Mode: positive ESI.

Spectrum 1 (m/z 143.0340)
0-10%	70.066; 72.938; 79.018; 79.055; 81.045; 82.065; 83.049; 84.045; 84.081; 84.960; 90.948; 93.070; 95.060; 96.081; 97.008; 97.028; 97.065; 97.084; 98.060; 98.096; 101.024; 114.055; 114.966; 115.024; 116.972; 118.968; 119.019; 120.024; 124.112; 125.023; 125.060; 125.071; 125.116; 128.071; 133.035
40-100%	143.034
Precursor loses H2O to 125.023, CH2O2 to 97.028. Small ions: 101.024 C4H5O3+, 83.049 C5H7O+, 79.018 C5H3O+. Formula: undetermined. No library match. Retention time: 60 s.

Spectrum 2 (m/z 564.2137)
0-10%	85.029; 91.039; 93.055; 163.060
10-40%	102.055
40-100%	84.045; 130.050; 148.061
Small ions: 130.050 C5H8NO3+, 102.055 C4H8NO2+, 93.055 C3H9O3+, 85.029 C4H5O2+, 84.045 C4H6NO+. Possible markers: 84.045 (glutamate or glutamine fragment). Formula: undetermined. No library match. Retention time: 69 s.

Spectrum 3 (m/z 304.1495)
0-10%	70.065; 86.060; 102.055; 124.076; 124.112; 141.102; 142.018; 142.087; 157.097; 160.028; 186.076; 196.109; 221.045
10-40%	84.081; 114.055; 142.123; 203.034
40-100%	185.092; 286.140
[M+H]+ of C12H21N3O6, probably Nicotianamine, NC(CCNC(CCN1CCC1C(=O)O)C(=O)O)C(=O)O. (p = 0.73). Retention time: 63 s.
Chance of each structure for C12H21N3O6 [M+H]+: Nicotianamine, NC(CCNC(CCN1CCC1C(=O)O)C(=O)O)C(=O)O, p=73%; something else, p=27%
Fragment ions: m/z 286.140 C12H20N3O5+ (loss of H2O); m/z 196.109 C9H14N3O2+; m/z 186.076 C8H12NO4+ (piece *C(CCN1CCC1C(=O)O)C(=O)O); m/z 185.092 C8H13N2O3+; m/z 157.097 C7H13N2O2+; m/z 142.123 C8H16NO+; m/z 142.087 C7H12NO2+; m/z 141.102 C7H13N2O+; m/z 124.112 C8H14N+; m/z 124.076 C7H10NO+; m/z 114.055 C5H8NO2+ (piece *CN1CCC1C(=O)O); m/z 102.055 C4H8NO2+; m/z 86.060 C4H8NO+; m/z 84.081 C5H10N+; m/z 70.065 C4H8N+

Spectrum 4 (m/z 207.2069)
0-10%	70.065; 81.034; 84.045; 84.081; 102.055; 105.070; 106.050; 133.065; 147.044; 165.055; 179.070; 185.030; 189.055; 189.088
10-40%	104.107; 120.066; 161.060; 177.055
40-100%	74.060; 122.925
Best ion formula, uncertain: C10H27N2O2+. A better scan would help confirm this. Retention time: 57 s.

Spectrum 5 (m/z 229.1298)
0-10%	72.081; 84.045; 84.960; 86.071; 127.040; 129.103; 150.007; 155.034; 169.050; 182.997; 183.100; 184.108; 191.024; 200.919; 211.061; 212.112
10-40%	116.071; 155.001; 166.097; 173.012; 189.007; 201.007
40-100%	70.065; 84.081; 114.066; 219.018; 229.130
C9H17N4O3+; most likely C9H16N4O3 as [M+H]+. No structure assigned. (p = 0.87). Retention time: 60 s.
Chance of each structure for C9H16N4O3 [M+H]+: CC1NC(=NCCCC(N)C(=O)O)N=C1O, p=22%; something else, p=78%
Fragment ions: m/z 229.130 C9H17N4O3+ (precursor); m/z 184.108 C8H14N3O2+ (loss of CH3NO); m/z 166.097 C8H12N3O+ (loss of CH5NO2); m/z 129.103 C6H13N2O+; m/z 127.040 C6H7O3+; m/z 116.071 C5H10NO2+; m/z 114.066 C4H8N3O+; m/z 86.071 C3H8N3+; m/z 84.081 C5H10N+; m/z 84.045 C4H6NO+; m/z 72.081 C4H10N+; m/z 70.065 C4H8N+

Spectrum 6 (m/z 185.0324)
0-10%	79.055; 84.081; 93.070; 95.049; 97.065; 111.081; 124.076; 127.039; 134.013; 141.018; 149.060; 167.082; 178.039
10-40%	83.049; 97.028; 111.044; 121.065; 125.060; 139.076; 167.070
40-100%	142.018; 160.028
Small ions: 111.044 C6H7O2+. Formula: undetermined. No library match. Retention time: 62 s.

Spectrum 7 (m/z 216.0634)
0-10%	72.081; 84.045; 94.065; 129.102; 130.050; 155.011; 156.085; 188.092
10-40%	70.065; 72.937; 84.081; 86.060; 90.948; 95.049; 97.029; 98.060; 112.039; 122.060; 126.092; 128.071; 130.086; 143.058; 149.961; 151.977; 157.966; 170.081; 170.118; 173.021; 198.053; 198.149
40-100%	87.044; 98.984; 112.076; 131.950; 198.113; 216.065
[M+H]+ of C5H14NO6P, probably glycerol-3-phosphoethanolamine, NCCOP(=O)(O)OCC(O)CO. A better scan would help confirm this. (p = 0.85). Retention time: 65 s.
Chance of each structure for C5H14NO6P [M+H]+: glycerol-3-phosphoethanolamine, NCCOP(=O)(O)OCC(O)CO, p=85%; something else, p=15%
Fragment ions: m/z 216.065 C5H15NO6P+ (precursor); m/z 198.053 C5H13NO5P+ (loss of H2O); m/z 173.021 C3H10O6P+ (loss of C2H5N); m/z 155.011 C3H8O5P+ (loss of C2H7NO); m/z 130.050 C5H8NO3+ (loss of H7O3P); m/z 112.039 C5H6NO2+; m/z 98.984 H4O4P+; m/z 98.060 C5H8NO+; m/z 97.029 C5H5O2+; m/z 87.044 C4H7O2+; m/z 86.060 C4H8NO+; m/z 84.081 C5H10N+; m/z 84.045 C4H6NO+; m/z 72.081 C4H10N+; m/z 70.065 C4H8N+

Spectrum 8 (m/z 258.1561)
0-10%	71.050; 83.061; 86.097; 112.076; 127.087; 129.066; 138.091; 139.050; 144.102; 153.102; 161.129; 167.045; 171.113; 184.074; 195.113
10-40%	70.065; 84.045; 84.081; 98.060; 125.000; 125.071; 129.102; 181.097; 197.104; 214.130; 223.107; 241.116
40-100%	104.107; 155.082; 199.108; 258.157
C10H20N5O3+; most likely C10H19N5O3 as [M+H]+. No structure assigned. (p = 0.83). Retention time: 64 s.
Chance of each structure for C10H19N5O3 [M+H]+: CC(O)C1NC(=O)C(CCCNC(=N)N)NC1=O (in silico), p=16%; something else, p=84%
Fragment ions: m/z 258.157 C10H20N5O3+ (precursor); m/z 214.130 C8H16N5O2+ (loss of C2H4O); m/z 199.108 C9H15N2O3+ (loss of CH5N3); m/z 197.104 C8H13N4O2+ (loss of C2H7NO); m/z 181.097 C9H13N2O2+ (loss of CH7N3O); m/z 171.113 C8H15N2O2+ (loss of C2H5N3O); m/z 161.129 C7H17N2O2+ (loss of C3H3N3O); m/z 155.082 C7H11N2O2+; m/z 153.102 C8H13N2O+; m/z 144.102 C7H14NO2+; m/z 139.050 C6H7N2O2+; m/z 138.091 C8H12NO+; m/z 129.102 C6H13N2O+; m/z 129.066 C5H9N2O2+; m/z 127.087 C6H11N2O+; m/z 125.071 C6H9N2O+; m/z 112.076 C6H10NO+; m/z 104.107 C5H14NO+; m/z 98.060 C5H8NO+; m/z 86.097 C5H12N+; m/z 84.081 C5H10N+; m/z 84.045 C4H6NO+; m/z 83.061 C4H7N2+; m/z 71.050 C4H7O+; m/z 70.065 C4H8N+

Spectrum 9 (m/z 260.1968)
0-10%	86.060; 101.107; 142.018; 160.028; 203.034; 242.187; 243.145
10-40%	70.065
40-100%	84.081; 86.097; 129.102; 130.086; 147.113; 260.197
C12H26N3O3+; most likely C12H25N3O3 as [M+H]+. No structure assigned. Likely class: Carboxylic acids and derivatives. (p = 0.98). Retention time: 64 s.
Chance of each structure for C12H25N3O3 [M+H]+: isoleucyl-lysine, CCC(C)C(N)C(=O)NC(CCCCN)C(=O)O, p=20%; leucyllysine, CC(C)CC(N)C(=O)NC(CCCCN)C(=O)O, p=12%; something else, p=68%
Fragment ions: m/z 260.197 C12H26N3O3+ (precursor); m/z 242.187 C12H24N3O2+ (loss of H2O); m/z 147.113 C6H15N2O2+; m/z 130.086 C6H12NO2+; m/z 129.102 C6H13N2O+; m/z 101.107 C5H13N2+; m/z 86.097 C5H12N+; m/z 86.060 C4H8NO+; m/z 84.081 C5H10N+; m/z 70.065 C4H8N+

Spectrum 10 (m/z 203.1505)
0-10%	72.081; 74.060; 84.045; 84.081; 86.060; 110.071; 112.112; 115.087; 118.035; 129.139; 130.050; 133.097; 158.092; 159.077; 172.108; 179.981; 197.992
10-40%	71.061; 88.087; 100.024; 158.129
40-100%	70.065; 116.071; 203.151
Tentatively Symmetric dimethylarginine, CN=C(NC)NCCCC(N)C(=O)O (C8H18N4O2, [M+H]+). (p = 0.51). Retention time: 60 s.
Chance of each structure for C8H18N4O2 [M+H]+: Symmetric dimethylarginine, CN=C(NC)NCCCC(N)C(=O)O, p=51%; N,N-dimethylarginine, [H]N=C(NCCCC(N)C(=O)O)N(C)C, p=12%; something else, p=37%
Fragment ions: m/z 203.151 C8H19N4O2+ (precursor); m/z 172.108 C7H14N3O2+ (loss of CH5N); m/z 158.129 C7H16N3O+ (loss of CH3NO); m/z 158.092 C6H12N3O2+ (loss of C2H7N); m/z 133.097 C5H13N2O2+ (loss of C3H6N2); m/z 129.139 C7H17N2+ (loss of CH2N2O2); m/z 116.071 C5H10NO2+ (loss of C3H9N3); m/z 115.087 C5H11N2O+ (loss of C3H8N2O); m/z 112.112 C7H14N+ (loss of CH5N3O2); m/z 110.071 C5H8N3+ (loss of C3H11NO2); m/z 88.087 C3H10N3+; m/z 86.060 C4H8NO+; m/z 84.081 C5H10N+; m/z 84.045 C4H6NO+; m/z 74.060 C3H8NO+; m/z 72.081 C4H10N+; m/z 71.061 C3H7N2+; m/z 70.065 C4H8N+

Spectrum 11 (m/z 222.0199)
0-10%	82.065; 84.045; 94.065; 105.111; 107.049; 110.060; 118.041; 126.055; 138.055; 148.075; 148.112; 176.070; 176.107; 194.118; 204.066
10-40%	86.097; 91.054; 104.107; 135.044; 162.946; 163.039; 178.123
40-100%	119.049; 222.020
Best ion formula, uncertain: C5H13KNO4S+. A better scan would help confirm this. Retention time: 71 s.

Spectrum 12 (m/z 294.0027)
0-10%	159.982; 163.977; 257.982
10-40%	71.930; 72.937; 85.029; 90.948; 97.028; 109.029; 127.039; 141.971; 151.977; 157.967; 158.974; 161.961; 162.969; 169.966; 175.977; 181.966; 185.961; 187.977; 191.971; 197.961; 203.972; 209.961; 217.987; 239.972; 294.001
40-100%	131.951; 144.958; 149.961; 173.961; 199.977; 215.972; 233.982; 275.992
Likely inorganic or metal-containing ion. (p = 0.80). Retention time: 67 s.

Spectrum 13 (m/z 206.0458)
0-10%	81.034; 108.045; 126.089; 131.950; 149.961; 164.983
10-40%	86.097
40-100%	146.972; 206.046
Tentatively choline sulfate, C[N+](C)(C)CCOS(=O)(=O)[O-] (C5H13NO4S, [M+Na]+). (p = 0.60). Retention time: 71 s.
Chance of each structure for C5H13NO4S [M+Na]+: choline sulfate, C[N+](C)(C)CCOS(=O)(=O)[O-], p=60%; something else, p=40%
Fragment ions: m/z 206.046 C5H13NNaO4S+ (precursor); m/z 146.972 C2H4NaO4S+ (loss of C3H9N); m/z 126.089 C5H13NNaO+ (loss of SO3); m/z 86.097 C5H12N+; m/z 81.034 C5H5O+

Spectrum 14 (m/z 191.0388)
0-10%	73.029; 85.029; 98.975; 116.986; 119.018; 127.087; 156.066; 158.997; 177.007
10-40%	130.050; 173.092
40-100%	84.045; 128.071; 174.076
Small ions: 85.029 C4H5O2+, 73.029 C3H5O2+. Formula: undetermined. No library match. Retention time: 68 s.

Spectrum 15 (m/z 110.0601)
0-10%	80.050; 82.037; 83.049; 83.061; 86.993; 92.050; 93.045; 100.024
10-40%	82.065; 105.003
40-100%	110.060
Composition C6H8NO+; not identified further. Retention time: 59 s.

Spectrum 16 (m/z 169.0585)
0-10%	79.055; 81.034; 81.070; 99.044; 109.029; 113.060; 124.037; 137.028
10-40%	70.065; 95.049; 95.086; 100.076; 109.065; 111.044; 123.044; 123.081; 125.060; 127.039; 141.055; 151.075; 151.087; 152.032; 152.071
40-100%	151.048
Tentatively Glutamine, NC(=O)CCC(N)C(=O)O (C5H10N2O3, [M+Na]+). Likely class: Carboxylic acids and derivatives. (p = 0.58). Retention time: 65 s.
Chance of each structure for C5H10N2O3 [M+Na]+: Glutamine, NC(=O)CCC(N)C(=O)O, p=58%; N(4)-methyl-asparagine, CNC(=O)CC(N)C(=O)O, p=3%; something else, p=39%
Fragment ions: m/z 152.032 C5H7NNaO3+ (loss of NH3); m/z 151.048 C5H8N2NaO2+ (loss of H2O); m/z 124.037 C4H7NNaO2+ (loss of CH3NO); m/z 100.076 C5H10NO+ (loss of NNaO2); m/z 99.044 C5H7O2+ (loss of H3N2NaO); m/z 81.034 C5H5O+ (loss of H5N2NaO2); m/z 70.065 C4H8N+ (loss of CH2NNaO3)

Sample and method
Instrument: Q Exactive
Run type: pooled QC
Method: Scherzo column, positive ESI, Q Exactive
Study: Tomato Endophyte Positive Mode
Keywords: Tomato, Endophyte
Accession: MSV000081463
